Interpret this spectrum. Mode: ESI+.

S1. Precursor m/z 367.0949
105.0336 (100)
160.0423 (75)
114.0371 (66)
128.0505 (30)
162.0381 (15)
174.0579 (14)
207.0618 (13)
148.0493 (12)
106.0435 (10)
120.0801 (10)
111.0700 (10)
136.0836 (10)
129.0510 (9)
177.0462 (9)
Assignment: Likely formula C16H18N2O6S ([M+H]+, ion C16H19N2O6S+). Retention time: 3.9 min.
Candidates for C16H18N2O6S [M+H]+, with the chance of each: 4-Hydroxypenicillin V, CC1(C)SC2C(NC(=O)COc3ccc(O)cc3)C(=O)N2C1C(=O)O: 0.34; CC1(C)SC2C(NC3(COc4ccccc4)OO3)C(=O)N2C1C(=O)O: 0.06; CC1(C)SC(C(NC(=O)C(=O)c2ccccc2)C(=O)O)NC1C(=O)O (in silico): 0.04; CC1(C)SC2C(NC(=O)COc3ccccc3O)C(=O)N2C1C(=O)O (in silico): 0.03; none of these: 0.53

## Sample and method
Organism: Mus musculus
MS platform: maXis
Preparation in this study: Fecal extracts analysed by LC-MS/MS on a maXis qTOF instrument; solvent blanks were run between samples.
Time: 24 hours
Material: feces
Treatment: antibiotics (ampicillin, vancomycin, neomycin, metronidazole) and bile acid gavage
Method: maXis qTOF, LC-MS/MS
Title: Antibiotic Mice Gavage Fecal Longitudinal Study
